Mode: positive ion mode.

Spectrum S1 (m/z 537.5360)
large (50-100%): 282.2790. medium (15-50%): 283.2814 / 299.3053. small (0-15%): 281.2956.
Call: [M+H]+ of C34H68N2O2; a weak lead is N-[2-(hexadecanoylamino)ethyl]hexadecanamide, CCCCCCCCCCCCCCCC(=O)NCCNC(=O)CCCCCCCCCCCCCCC or something close to it. Observed at 11.9 min.
Possible structures for C34H68N2O2 [M+H]+ (probability): 0.68 N-[2-(hexadecanoylamino)ethyl]hexadecanamide, CCCCCCCCCCCCCCCC(=O)NCCNC(=O)CCCCCCCCCCCCCCC | 0.32 not listed
Annotated peaks: m/z 299.3053 C18H39N2O+ | m/z 282.2790 C18H36NO+ | m/z 281.2956 C18H37N2+

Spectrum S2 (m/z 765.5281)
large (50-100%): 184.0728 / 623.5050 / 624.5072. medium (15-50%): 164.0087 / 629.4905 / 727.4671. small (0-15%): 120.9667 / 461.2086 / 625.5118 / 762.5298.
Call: Best ion formula, uncertain: C43H75NO8P+. The selected precursor is its M+1 isotope peak. Observed at 11.6 min.

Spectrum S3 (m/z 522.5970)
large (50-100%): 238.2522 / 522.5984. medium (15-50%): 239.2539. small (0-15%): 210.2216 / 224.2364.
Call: The ion is C36H76N+. Observed at 12.0 min.

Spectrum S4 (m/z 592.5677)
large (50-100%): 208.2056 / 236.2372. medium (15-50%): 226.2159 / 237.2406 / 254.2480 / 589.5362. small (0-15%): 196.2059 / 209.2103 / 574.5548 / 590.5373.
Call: A weak lead: Cer 38:2;O2, C38H73NO3, [M+H]+. Observed at 12.1 min.
Annotated peaks: m/z 574.5548 C38H72NO2+ (H2O lost) | m/z 254.2480 C16H32NO+ | m/z 236.2372 C16H30N+ | m/z 226.2159 C14H28NO+ | m/z 208.2056 C14H26N+ | m/z 196.2059 C13H26N+

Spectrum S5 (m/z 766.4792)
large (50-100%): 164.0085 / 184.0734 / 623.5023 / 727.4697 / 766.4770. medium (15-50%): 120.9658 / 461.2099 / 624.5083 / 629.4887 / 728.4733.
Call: No formula scored well. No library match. Observed at 11.7 min.

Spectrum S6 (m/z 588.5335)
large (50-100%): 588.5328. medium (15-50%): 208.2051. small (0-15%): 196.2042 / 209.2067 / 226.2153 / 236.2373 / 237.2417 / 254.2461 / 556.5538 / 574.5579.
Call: Ranked ion formulas (unconfirmed): C38H70NO3+ (score 0.30, explains 42%). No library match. Observed at 12.1 min.

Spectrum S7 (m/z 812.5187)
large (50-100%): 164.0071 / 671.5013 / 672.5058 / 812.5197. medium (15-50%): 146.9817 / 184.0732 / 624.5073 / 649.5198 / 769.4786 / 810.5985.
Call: Best ion formula, uncertain: C45H76NNaO8P+. Class: Glycerophospholipids. Observed at 11.9 min.
Annotated peaks: m/z 812.5197 C45H76NNaO8P+ precursor | m/z 769.4786 C43H71NaO8P+ (C2H5N lost) | m/z 649.5198 C43H69O4+ (C2H7NNaO4P lost) | m/z 164.0071 C6H5NaO4+• | m/z 146.9817 C2H5NaO4P+

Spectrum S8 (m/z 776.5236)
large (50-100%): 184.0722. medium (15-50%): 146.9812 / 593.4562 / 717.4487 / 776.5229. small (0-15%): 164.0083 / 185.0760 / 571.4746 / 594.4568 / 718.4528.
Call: Best ion formula, uncertain: C42H76NNaO8P+. Observed at 12.7 min.
Annotated peaks: m/z 776.5229 C42H76NNaO8P+ precursor | m/z 718.4528 C39H68NaO8P+• | m/z 717.4487 C39H67NaO8P+ (C3H9N lost) | m/z 164.0083 C2H8NNaO4P+ | m/z 146.9812 C2H5NaO4P+

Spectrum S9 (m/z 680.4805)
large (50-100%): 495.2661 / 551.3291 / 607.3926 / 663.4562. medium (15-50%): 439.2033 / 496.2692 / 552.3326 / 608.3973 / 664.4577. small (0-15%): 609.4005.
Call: [M+NH4]+ of C42H63O4P, probably Tris(2,4-di-tert-butylphenyl)phosphate, CC(C)(C)c1ccc(OP(=O)(Oc2ccc(C(C)(C)C)cc2C(C)(C)C)Oc2ccc(C(C)(C)C)cc2C(C)(C)C)c(C(C)(C)C)c1. Class: Organic phosphoric acids and derivatives. Observed at 11.8 min.
Possible structures for C42H63O4P [M+NH4]+ (probability): 0.80 Tris(2,4-di-tert-butylphenyl)phosphate, CC(C)(C)c1ccc(OP(=O)(Oc2ccc(C(C)(C)C)cc2C(C)(C)C)Oc2ccc(C(C)(C)C)cc2C(C)(C)C)c(C(C)(C)C)c1 | 0.20 not listed
Annotated peaks: m/z 663.4562 C42H64O4P+ (NH3 lost) | m/z 607.3926 C38H56O4P+ (C4H11N lost) | m/z 551.3291 C34H48O4P+ (C8H19N lost) | m/z 495.2661 C30H40O4P+ (C12H27N lost) | m/z 439.2033 C26H32O4P+

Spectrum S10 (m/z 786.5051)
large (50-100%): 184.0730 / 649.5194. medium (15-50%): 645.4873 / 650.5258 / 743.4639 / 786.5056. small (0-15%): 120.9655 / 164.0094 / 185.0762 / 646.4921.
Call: Best ion formula, uncertain: C43H74NNaO8P+. Observed at 11.7 min.
Annotated peaks: m/z 786.5056 C43H74NNaO8P+ precursor | m/z 743.4639 C41H69NaO8P+ (C2H5N lost)

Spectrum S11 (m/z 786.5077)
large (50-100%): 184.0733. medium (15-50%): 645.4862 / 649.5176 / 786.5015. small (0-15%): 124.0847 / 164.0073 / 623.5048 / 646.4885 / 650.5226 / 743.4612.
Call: Best ion formula, uncertain: C43H74NNaO8P+. Observed at 11.9 min.
Annotated peaks: m/z 786.5015 C43H74NNaO8P+ precursor | m/z 743.4612 C41H69NaO8P+ (C2H5N lost) | m/z 649.5176 C41H70NaO4+ (C2H4NO4P lost) | m/z 623.5048 C41H67O4+ (C2H7NNaO4P lost) | m/z 164.0073 C6H5NaO4+•

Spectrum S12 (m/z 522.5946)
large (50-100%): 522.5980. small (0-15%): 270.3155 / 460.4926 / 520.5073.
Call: The ion is C36H76N+. This scan alone may not settle the call. Observed at 11.5 min.

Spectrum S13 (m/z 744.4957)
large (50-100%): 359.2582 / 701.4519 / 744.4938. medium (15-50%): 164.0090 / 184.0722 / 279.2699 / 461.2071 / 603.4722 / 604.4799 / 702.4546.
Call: Best ion formula, uncertain: C41H72NNaO7P+. Observed at 12.1 min.
Annotated peaks: m/z 744.4938 C41H72NNaO7P+ precursor | m/z 701.4519 C39H67NaO7P+ (C2H5N lost) | m/z 604.4799 C35H68NNaO3P+ (C6H4O4 lost) | m/z 461.2071 C23H35NaO6P+ | m/z 359.2582 C23H35O3+ | m/z 164.0090 C2H8NNaO4P+

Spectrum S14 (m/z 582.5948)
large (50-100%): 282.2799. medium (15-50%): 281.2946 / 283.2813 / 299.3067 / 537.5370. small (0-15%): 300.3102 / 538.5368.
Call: Likely N-[2-(hexadecanoylamino)ethyl]octadecanamide, CCCCCCCCCCCCCCCCCC(=O)NCCNC(=O)CCCCCCCCCCCCCCC or a close isomer (C36H72N2O2, [M+NH4]+). Observed at 12.0 min.
Possible structures for C36H72N2O2 [M+NH4]+ (probability): 0.71 N-[2-(hexadecanoylamino)ethyl]octadecanamide, CCCCCCCCCCCCCCCCCC(=O)NCCNC(=O)CCCCCCCCCCCCCCC | 0.29 not listed
Annotated peaks: m/z 537.5370 C34H69N2O2+ (C2H7N lost) | m/z 299.3067 C18H39N2O+ | m/z 282.2799 C18H36NO+ | m/z 281.2946 C18H37N2+

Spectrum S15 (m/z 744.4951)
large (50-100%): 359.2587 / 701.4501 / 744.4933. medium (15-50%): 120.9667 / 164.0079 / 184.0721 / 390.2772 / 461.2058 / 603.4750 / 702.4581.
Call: Best ion formula, uncertain: C41H72NNaO7P+. Class: Glycerophospholipids. Observed at 11.6 min.
Annotated peaks: m/z 744.4933 C41H72NNaO7P+ precursor | m/z 702.4581 C39H68NaO7P+• | m/z 701.4501 C39H67NaO7P+ (C2H5N lost) | m/z 461.2058 C23H35NaO6P+ | m/z 359.2587 C23H35O3+ | m/z 164.0079 C2H8NNaO4P+

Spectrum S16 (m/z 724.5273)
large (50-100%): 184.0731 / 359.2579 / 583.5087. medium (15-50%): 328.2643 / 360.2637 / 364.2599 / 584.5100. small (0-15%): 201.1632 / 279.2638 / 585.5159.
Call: The ion is C41H75NO7P+. This scan alone may not settle the call. Observed at 13.2 min.
Annotated peaks: m/z 583.5087 C39H67O3+ (C2H8NO4P lost) | m/z 364.2599 C18H39NO4P+ | m/z 359.2579 C23H35O3+ | m/z 328.2643 C22H34NO+ | m/z 201.1632 C15H21+

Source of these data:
Source given for the study: food metagenome
Mass spectrometer: maXis
Study design: A large collection of diverse food and beverage samples analysed by untargeted LC-MS/MS under the Global FoodOmics protocol. The data are used to build a food chemical inventory and molecular family trees (Qemistree). There is no experimental intervention.
Method: dilution 5x
Material: langostino
Title: GFOP - subsets - Qemistree
